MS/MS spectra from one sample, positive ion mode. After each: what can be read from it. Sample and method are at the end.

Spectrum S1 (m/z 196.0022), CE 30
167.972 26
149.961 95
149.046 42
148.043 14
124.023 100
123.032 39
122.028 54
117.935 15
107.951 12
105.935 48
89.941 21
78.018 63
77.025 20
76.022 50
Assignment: Reads as inorganic or metal-containing ion. This scan alone may not settle the call. Observed at 3.1 min.

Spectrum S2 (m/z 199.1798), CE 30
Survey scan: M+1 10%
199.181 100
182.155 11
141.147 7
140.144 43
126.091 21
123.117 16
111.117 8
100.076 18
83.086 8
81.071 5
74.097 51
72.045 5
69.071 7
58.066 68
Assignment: Best ion formula, uncertain: C11H23N2O+. Observed at 3.1 min.
Peak assignments: 199.181 = C11H23N2O+ precursor | 182.155 = C11H20NO+ loss of NH3 | 140.144 = C9H18N+ loss of C2H5NO | 126.091 = C7H12NO+ loss of C4H11N | 123.117 = C9H15+ loss of C2H8N2O | 111.117 = C8H15+ loss of C3H8N2O | 100.076 = C5H10NO+ loss of C6H13N | 83.086 = C6H11+ | 81.071 = C6H9+ | 74.097 = C4H12N+ | 72.045 = C3H6NO+ | 69.071 = C5H9+ | 58.066 = C3H8N+

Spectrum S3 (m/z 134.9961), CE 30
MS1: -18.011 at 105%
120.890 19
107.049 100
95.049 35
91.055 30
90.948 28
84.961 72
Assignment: Formula: undetermined. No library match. Observed at 3.2 min.

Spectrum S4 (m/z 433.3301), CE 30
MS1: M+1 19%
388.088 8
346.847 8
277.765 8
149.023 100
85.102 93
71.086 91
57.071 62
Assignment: Best ion formula, uncertain: C27H45O4+. This spectrum alone may not be enough to confirm it. Observed at 3.2 min.
Peak assignments: 149.023 = C8H5O3+ | 85.102 = C6H13+ | 71.086 = C5H11+ | 57.071 = C4H9+

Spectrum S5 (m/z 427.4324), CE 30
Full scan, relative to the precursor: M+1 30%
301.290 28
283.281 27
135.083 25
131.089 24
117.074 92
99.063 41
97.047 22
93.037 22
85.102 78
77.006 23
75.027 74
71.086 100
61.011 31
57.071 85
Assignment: By mass alone: 85.102 C6H13+, 71.086 C5H11+. Formula: undetermined. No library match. Observed at 3.2 min.

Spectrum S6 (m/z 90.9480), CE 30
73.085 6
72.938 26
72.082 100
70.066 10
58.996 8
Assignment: Precursor loses H2O to 72.938. Formula: undetermined. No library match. Observed at 3.2 min.

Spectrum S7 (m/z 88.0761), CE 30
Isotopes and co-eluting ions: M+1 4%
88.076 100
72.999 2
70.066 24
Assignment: Composition C4H10NO+; not identified further. Observed at 3.2 min.
Structure candidates, most likely first: Diethanolamine, OCCNCCO as [M+H-H2O]+ (0.28) | 1,2-dimethylaziridin-2-ol, CN1CC1(C)O as [M+H]+ (0.05) | 2-(1-Aziridinyl)ethanol, OCCN1CC1 as [M+H]+ (0.04) | something else (0.63)
Peak assignments: 88.076 = C4H10NO+ precursor | 70.066 = C4H8N+ loss of H2O

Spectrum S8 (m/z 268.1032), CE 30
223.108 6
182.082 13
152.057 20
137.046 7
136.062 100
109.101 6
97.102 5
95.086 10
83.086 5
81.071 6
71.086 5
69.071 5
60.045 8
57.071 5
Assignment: Likely formula C10H13N5O4 ([M+H]+, ion C10H14N5O4+). Observed at 3.2 min.
Structure candidates for C10H13N5O4 [M+H]+, most likely first: Adenosine, Nc1ncnc2c1ncn2C1OC(CO)C(O)C1O (0.29) | 2-(hydroxymethyl)-5-(2-imino-1H-purin-9-yl)oxolane-3,4-diol, N=c1nc2c(c[nH]1)ncn2C1OC(CO)C(O)C1O (0.05) | something else (0.66)
Peak assignments: 152.057 = C5H6N5O+ | 137.046 = C5H5N4O+ | 136.062 = C5H6N5+ | 97.102 = C7H13+ | 95.086 = C7H11+ | 83.086 = C6H11+ | 81.071 = C6H9+ | 71.086 = C5H11+ | 69.071 = C5H9+ | 60.045 = C2H6NO+ | 57.071 = C4H9+

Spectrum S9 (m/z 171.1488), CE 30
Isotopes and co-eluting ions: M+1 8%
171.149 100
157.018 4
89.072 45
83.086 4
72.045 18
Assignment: Tentatively 3-Cyclohexyl-1,1-dimethylurea, CN(C)C(=O)NC1CCCCC1 (C9H18N2O, [M+H]+). Observed at 3.2 min.
Structure candidates for C9H18N2O [M+H]+, most likely first: 3-Cyclohexyl-1,1-dimethylurea, CN(C)C(=O)NC1CCCCC1 (0.65) | something else (0.35)
Peak assignments: 171.149 = C9H19N2O+ precursor | 89.072 = C3H9N2O+ loss of C6H10 | 83.086 = C6H11+ loss of C3H8N2O | 72.045 = C3H6NO+ loss of C6H13N

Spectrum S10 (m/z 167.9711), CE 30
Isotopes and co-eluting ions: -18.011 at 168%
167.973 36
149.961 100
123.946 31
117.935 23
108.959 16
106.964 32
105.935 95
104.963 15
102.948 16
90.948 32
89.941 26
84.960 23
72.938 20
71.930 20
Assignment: Reads as inorganic or metal-containing ion. Observed at 3.2 min.

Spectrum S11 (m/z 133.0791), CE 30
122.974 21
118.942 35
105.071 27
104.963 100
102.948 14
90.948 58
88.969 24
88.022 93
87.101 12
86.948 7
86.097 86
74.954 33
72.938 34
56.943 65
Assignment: Best ion formula, uncertain: C5H13N2S+. Some main peaks are unassigned, so the spectrum may be mixed. The spectrum may be mixed. Observed at 3.3 min.

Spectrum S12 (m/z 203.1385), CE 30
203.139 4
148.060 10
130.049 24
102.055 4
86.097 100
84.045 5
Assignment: Likely formula C9H18N2O3 ([M+H]+, ion C9H19N2O3+). Observed at 3.3 min.
Peak assignments: 203.139 = C9H19N2O3+ precursor | 130.049 = C5H8NO3+ loss of C4H11N | 102.055 = C4H8NO2+ | 86.097 = C5H12N+ | 84.045 = C4H6NO+

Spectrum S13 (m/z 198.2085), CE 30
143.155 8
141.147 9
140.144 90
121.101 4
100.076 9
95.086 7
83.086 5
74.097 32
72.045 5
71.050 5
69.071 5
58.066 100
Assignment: By mass alone: 143.155 C8H19N2+, 140.144 C9H18N+. Formula: undetermined. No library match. Observed at 3.3 min.

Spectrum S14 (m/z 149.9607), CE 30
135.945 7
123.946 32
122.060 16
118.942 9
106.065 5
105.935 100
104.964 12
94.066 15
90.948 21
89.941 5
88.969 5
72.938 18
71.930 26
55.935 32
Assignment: Reads as inorganic or metal-containing ion. Observed at 3.3 min.

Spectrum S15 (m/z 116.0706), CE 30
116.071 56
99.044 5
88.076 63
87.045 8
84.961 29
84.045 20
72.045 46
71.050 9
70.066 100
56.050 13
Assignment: Likely formula C5H9NO2 ([M+H]+, ion C5H10NO2+). Observed at 3.3 min.
Peak assignments: 116.071 = C5H10NO2+ precursor | 99.044 = C5H7O2+ loss of NH3 | 88.076 = C4H10NO+ loss of CO | 87.045 = C4H7O2+ loss of CH3N | 84.045 = C4H6NO+ loss of CH4O | 72.045 = C3H6NO+ loss of C2H4O | 71.050 = C4H7O+ loss of CH3NO | 70.066 = C4H8N+ loss of CH2O2 | 56.050 = C3H6N+ loss of C2H4O2

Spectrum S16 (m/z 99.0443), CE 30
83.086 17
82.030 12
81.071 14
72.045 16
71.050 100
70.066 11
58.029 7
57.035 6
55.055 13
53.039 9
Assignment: Precursor loses CO to 71.050, CO2 to 55.055. Formula: undetermined. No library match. Observed at 3.3 min.

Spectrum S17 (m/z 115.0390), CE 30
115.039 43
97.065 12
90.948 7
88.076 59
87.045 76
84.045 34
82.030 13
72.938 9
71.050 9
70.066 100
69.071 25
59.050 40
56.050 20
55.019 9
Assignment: Precursor loses CO to 87.045. By mass alone: 59.050 C3H7O+. Formula: undetermined. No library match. Observed at 3.3 min.

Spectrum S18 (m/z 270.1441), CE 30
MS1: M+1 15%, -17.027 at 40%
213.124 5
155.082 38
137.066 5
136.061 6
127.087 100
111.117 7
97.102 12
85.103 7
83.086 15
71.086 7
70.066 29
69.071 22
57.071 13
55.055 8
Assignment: [M+H]+ of C12H19N3O4; a weak lead is Gly-Pro-Pro, NCC(=O)N1CCCC1C(=O)N1CCCC1C(=O)O or something close to it. Observed at 3.3 min.
Structure candidates for C12H19N3O4 [M+H]+, most likely first: Gly-Pro-Pro, NCC(=O)N1CCCC1C(=O)N1CCCC1C(=O)O (0.53) | something else (0.47)
Peak assignments: 213.124 = C10H17N2O3+ loss of C2H3NO | 155.082 = C7H11N2O2+ | 136.061 = C4H10NO4+ | 127.087 = C6H11N2O+ | 111.117 = C8H15+ | 97.102 = C7H13+ | 83.086 = C6H11+ | 71.086 = C5H11+ | 70.066 = C4H8N+ | 69.071 = C5H9+ | 57.071 = C4H9+ | 55.055 = C4H7+

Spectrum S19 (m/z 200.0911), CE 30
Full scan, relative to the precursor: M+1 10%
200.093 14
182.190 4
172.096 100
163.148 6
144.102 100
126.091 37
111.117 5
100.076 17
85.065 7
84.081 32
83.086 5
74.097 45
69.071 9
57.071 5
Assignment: Best ion formula, uncertain: C9H14NO4+. Observed at 3.3 min.
Peak assignments: 200.093 = C9H14NO4+ precursor | 144.102 = C7H14NO2+ loss of C2O2 | 126.091 = C7H12NO+ loss of C2H2O3 | 100.076 = C5H10NO+ | 85.065 = C5H9O+ | 84.081 = C5H10N+ | 83.086 = C6H11+ | 69.071 = C5H9+ | 57.071 = C4H9+

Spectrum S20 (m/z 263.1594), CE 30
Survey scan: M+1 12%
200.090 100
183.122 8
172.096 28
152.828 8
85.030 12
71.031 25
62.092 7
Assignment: Best ion formula, uncertain: C11H23N2O5+. This scan alone may not settle the call. Observed at 3.3 min.

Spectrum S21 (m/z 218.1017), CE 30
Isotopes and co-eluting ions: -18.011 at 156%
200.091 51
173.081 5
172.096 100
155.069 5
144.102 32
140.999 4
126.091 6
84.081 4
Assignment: Best ion formula, uncertain: C9H16NO5+. This spectrum alone may not be enough to confirm it. Observed at 3.3 min.

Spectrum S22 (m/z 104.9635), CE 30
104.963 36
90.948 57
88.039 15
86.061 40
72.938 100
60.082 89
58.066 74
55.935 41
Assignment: Reads as iron adduct ion (FeCH5O2+). Observed at 3.3 min.

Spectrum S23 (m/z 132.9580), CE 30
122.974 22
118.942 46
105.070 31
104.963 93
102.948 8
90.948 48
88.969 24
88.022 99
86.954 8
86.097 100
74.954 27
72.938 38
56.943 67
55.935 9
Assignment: Reads as inorganic or metal-containing ion. Observed at 3.3 min.

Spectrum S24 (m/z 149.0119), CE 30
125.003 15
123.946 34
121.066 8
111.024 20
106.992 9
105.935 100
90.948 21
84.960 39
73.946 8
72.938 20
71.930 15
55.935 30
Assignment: Reads as inorganic or metal-containing ion. Observed at 3.3 min.

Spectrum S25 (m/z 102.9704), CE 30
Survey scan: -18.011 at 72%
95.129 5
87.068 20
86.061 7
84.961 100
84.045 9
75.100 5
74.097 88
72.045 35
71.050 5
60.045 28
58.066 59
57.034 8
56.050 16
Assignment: Precursor loses H2O to 84.961. Formula: undetermined. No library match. Observed at 3.4 min.

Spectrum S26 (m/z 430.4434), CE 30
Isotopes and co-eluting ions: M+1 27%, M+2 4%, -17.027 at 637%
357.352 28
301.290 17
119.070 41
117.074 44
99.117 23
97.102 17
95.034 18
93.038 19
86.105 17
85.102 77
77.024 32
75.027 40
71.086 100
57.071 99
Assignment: By mass alone: 99.117 C7H15+, 97.102 C7H13+, 85.102 C6H13+, 77.024 C2H5O3+, 71.086 C5H11+. Formula: undetermined. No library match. Observed at 3.4 min.

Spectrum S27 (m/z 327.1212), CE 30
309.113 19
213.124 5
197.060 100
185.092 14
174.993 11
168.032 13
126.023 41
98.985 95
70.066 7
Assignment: Likely CC(C)(CO)C(O)C(=O)NCCC(=O)NCCS(=O)(=O)O (C11H22N2O7S, [M+H]+). Observed at 3.4 min.
Structure candidates for C11H22N2O7S [M+H]+, most likely first: CC(C)(CO)C(O)C(=O)NCCC(=O)NCCS(=O)(=O)O (0.75) | something else (0.25)
Peak assignments: 309.113 = C11H21N2O6S+ loss of H2O | 213.124 = C10H17N2O3+ | 197.060 = C5H13N2O4S+ (*NCCC(=O)NCCS(=O)(=O)O) | 185.092 = C8H13N2O3+ | 126.023 = C2H8NO3S+ | 70.066 = C4H8N+

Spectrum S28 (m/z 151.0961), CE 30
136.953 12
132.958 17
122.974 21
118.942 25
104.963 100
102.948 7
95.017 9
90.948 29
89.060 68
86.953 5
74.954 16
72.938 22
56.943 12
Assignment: Reads as inorganic or metal-containing ion. The spectrum may be mixed. Observed at 3.4 min.

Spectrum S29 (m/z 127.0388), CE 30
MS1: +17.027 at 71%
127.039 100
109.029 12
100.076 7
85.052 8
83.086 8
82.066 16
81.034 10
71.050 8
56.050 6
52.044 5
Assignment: Best ion formula, uncertain: C6H7O3+. Observed at 3.4 min.

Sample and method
Organism or sample type: Homo sapiens
Instrument: Agilent 6545 QTOF
Extract: 80% methanol
Genotype: control (empty vector)
Strain: MDA-MB-231
Material: breast cancer cells
Sample: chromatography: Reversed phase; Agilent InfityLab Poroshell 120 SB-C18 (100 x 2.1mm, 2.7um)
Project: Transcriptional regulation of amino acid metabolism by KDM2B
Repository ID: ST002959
